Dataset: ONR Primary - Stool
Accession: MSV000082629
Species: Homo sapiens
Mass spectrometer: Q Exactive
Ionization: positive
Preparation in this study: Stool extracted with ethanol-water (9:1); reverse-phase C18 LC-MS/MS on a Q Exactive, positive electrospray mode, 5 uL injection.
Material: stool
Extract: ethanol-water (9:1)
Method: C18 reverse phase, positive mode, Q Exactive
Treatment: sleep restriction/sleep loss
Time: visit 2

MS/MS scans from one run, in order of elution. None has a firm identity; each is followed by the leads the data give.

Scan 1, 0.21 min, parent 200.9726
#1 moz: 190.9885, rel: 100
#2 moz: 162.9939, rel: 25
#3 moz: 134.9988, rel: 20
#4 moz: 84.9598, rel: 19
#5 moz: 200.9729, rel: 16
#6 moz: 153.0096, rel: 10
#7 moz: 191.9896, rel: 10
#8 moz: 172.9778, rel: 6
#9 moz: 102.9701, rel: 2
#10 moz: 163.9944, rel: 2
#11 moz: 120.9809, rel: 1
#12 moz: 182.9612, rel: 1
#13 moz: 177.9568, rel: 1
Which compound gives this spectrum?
Reads as calcium adduct ion (CaC8H3NO3+). Estimated probability 0.93.

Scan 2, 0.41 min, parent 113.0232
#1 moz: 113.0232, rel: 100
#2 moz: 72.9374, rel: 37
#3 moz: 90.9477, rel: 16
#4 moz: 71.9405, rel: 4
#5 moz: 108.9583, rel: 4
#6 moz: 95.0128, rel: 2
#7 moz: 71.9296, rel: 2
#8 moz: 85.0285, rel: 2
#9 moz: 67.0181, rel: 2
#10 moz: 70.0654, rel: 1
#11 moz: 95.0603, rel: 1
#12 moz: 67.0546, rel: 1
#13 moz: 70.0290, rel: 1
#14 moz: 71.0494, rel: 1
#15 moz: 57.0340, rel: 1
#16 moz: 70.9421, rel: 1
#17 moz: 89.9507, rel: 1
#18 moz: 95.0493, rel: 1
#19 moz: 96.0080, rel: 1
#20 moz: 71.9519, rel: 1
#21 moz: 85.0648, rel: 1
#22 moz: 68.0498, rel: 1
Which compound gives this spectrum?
Best ion formula, uncertain: C5H5O3+.

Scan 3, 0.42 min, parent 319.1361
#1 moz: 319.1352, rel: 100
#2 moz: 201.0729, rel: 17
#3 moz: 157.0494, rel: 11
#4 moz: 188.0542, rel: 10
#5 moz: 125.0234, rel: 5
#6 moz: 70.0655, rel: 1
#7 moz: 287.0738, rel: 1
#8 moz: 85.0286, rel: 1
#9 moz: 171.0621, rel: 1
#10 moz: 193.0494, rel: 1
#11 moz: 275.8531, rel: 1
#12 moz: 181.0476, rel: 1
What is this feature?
Fragments with one fitting formula: 125.0234 C6H5O3+, 70.0655 C4H8N+. Formula: undetermined. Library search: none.

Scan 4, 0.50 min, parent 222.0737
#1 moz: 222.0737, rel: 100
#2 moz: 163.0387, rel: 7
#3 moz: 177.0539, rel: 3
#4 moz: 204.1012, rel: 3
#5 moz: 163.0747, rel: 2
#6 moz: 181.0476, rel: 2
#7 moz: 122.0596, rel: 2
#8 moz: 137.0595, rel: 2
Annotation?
Best ion formula, uncertain: C9H13NNaO4+. This ion alone may not settle the call. Estimated probability 0.66.
Annotated peaks: 122.0596 C7H8NO+; 137.0595 C8H9O2+; 163.0387 C9H7O3+; 181.0476 C7H10NaO4+; 222.0737 C9H13NNaO4+ precursor

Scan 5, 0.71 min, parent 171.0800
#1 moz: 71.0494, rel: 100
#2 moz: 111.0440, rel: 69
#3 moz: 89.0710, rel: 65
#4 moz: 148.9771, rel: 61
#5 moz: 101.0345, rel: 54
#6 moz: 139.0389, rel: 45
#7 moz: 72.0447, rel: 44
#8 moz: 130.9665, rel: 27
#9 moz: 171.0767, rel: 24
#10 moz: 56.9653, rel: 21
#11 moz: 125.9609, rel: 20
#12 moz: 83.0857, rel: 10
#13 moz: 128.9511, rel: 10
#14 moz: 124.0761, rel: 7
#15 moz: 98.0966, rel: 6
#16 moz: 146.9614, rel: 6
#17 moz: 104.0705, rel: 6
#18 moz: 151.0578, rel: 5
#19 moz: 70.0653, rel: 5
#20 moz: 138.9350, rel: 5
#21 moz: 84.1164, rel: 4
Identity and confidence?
Fragments with one fitting formula: 98.0966 C6H12N+, 83.0857 C6H11+, 71.0494 C4H7O+. Formula: undetermined. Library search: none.

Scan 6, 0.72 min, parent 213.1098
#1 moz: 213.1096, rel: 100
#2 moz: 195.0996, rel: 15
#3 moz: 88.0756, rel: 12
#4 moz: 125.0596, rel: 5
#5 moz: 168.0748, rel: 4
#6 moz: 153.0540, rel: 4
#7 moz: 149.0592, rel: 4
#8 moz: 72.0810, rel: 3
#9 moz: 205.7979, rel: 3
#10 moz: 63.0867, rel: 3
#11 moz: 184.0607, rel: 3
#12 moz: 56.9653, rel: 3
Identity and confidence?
Precursor loses H2O to 195.0996. Fragments with one fitting formula: 88.0756 C4H10NO+, 72.0810 C4H10N+. Formula: undetermined. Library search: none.

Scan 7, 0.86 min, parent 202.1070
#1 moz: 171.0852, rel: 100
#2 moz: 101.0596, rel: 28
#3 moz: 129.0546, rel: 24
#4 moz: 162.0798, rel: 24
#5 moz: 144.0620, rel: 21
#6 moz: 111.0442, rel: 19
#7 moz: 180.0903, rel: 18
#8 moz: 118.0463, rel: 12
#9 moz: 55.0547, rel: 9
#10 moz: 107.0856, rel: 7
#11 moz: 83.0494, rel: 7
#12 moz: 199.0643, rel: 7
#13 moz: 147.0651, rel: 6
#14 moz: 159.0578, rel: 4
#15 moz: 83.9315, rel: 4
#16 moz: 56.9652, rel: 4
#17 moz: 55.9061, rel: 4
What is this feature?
Best ion formula, uncertain: C9H16NO4+. This ion alone may not settle the call. Much of the strong signal is not assigned to this ion.

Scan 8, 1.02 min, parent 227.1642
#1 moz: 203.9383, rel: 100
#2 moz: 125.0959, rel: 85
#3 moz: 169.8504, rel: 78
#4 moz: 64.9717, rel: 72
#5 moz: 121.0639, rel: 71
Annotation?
Best ion formula, uncertain: C13H23O3+. This ion alone may not settle the call.

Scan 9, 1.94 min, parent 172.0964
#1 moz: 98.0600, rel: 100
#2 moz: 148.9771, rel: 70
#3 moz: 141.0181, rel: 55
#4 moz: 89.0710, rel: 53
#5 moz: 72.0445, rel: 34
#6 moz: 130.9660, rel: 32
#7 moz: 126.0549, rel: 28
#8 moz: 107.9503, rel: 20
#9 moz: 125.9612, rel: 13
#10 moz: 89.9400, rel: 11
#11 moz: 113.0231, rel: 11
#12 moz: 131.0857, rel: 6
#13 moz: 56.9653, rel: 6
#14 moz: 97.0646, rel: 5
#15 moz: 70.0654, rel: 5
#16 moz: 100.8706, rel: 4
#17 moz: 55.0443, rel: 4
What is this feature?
Likely formula C8H13NO3 ([M+H]+, ion C8H14NO3+). Much of the strong signal is not assigned to this ion.

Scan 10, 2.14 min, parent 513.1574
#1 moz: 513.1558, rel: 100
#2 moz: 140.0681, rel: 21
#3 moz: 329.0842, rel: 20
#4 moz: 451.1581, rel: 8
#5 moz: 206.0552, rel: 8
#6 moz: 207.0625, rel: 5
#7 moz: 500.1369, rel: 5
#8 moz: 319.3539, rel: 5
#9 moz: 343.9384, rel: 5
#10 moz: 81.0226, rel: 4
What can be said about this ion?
Best ion formula, uncertain: C21H30NaO13+. This scan alone may not settle the call. Estimated probability 0.87.
Annotated peaks: 206.0552 C9H11NaO4+•; 207.0625 C9H12NaO4+; 329.0842 C12H18NaO9+; 451.1581 C20H28NaO10+; 513.1558 C21H30NaO13+ precursor

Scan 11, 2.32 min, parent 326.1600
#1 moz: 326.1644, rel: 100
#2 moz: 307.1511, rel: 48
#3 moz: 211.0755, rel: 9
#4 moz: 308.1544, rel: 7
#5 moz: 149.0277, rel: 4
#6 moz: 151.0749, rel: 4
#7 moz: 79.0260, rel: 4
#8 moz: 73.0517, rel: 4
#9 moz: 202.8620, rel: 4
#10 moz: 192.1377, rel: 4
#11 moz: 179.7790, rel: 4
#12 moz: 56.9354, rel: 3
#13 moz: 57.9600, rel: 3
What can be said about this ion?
Best ion formula, uncertain: C16H24NO6+. This ion alone may not settle the call.

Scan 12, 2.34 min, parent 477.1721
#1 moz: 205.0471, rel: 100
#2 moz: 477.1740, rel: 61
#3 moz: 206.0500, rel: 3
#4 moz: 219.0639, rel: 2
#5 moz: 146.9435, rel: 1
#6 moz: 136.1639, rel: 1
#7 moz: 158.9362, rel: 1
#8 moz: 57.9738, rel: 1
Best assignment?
Likely formula C22H30O10 ([M+Na]+, ion C22H30NaO10+). Estimated probability 0.71.
Chance of each structure for C22H30O10 [M+Na]+: COc1cc(O)cc(C(OC)C(CO)Oc2c(OC)cc(C(O)C(O)CO)cc2OC)c1, p=0.07; COc1cc(C(O)C(CO)Oc2c(OC)cc(CC(O)CO)cc2OC)cc(OC)c1O, p=0.03; other, p=0.90
Annotated peaks: 205.0471 C9H10NaO4+; 477.1740 C22H30NaO10+ precursor

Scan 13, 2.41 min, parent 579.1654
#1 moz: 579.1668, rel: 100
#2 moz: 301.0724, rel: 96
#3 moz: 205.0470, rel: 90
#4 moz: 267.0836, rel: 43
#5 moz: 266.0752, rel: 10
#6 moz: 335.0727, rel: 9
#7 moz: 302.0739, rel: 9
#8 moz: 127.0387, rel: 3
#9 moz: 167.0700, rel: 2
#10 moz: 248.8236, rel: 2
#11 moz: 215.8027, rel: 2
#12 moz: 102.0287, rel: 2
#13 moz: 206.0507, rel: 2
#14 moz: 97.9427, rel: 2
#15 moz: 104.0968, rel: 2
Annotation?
Likely formula C25H32O14 ([M+Na]+, ion C25H32NaO14+). Estimated probability 0.89.
Chance of each structure for C25H32O14 [M+Na]+: COc1cc(C(=O)OCC2OC(Oc3c(OC)cc(C(O)C(O)CO)cc3OC)C(O)C(O)C2O)ccc1O (in silico), p=0.13; other, p=0.87
Annotated peaks: 205.0470 C9H10NaO4+; 266.0752 C11H15NaO6+•; 267.0836 C11H16NaO6+; 335.0727 C14H16NaO8+; 579.1668 C25H32NaO14+ precursor

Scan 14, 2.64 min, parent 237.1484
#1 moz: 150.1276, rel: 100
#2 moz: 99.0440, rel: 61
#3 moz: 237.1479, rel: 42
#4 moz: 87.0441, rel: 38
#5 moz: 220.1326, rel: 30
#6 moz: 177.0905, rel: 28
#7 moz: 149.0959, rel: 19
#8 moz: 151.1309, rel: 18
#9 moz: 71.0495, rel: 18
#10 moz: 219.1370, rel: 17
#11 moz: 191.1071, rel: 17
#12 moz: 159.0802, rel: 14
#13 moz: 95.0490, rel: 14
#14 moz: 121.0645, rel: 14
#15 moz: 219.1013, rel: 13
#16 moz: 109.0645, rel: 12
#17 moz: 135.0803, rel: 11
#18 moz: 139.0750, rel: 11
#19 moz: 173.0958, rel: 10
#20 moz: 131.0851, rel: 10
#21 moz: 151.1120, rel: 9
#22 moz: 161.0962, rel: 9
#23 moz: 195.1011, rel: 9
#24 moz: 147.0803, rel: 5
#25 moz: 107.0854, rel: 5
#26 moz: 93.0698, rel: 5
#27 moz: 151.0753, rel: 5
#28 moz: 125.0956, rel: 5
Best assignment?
Likely formula C14H20O3 ([M+H]+, ion C14H21O3+). Estimated probability 0.93.
Annotated peaks: 71.0495 C4H7O+; 87.0441 C4H7O2+; 93.0698 C7H9+; 95.0490 C6H7O+; 99.0440 C5H7O2+; 107.0854 C8H11+; 109.0645 C7H9O+; 121.0645 C8H9O+; 131.0851 C10H11+; 139.0750 C8H11O2+; 147.0803 C10H11O+; 149.0959 C10H13O+; 151.0753 C9H11O2+; 151.1120 C10H15O+; 159.0802 C11H11O+; 161.0962 C11H13O+; 173.0958 C12H13O+; 177.0905 C11H13O2+; 191.1071 C12H15O2+; 195.1011 C11H15O3+; 219.1370 C14H19O2+; 237.1479 C14H21O3+ precursor

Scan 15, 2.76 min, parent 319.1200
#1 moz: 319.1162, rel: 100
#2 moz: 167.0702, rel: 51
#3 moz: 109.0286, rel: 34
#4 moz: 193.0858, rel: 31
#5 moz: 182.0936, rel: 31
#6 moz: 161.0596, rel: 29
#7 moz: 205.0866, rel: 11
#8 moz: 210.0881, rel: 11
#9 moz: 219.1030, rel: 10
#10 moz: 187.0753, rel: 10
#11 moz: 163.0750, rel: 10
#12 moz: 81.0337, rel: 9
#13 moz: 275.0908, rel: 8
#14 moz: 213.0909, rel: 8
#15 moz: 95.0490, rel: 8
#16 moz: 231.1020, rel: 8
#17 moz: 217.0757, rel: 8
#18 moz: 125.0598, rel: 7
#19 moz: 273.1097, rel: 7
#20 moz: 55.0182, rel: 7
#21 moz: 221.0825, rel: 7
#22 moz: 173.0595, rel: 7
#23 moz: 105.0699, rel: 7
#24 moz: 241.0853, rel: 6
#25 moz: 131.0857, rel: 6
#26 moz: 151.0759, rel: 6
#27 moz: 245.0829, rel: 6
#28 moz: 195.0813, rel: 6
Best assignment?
Reads as calcium adduct ion (CaC14H24O4Na+). Estimated probability 0.54.
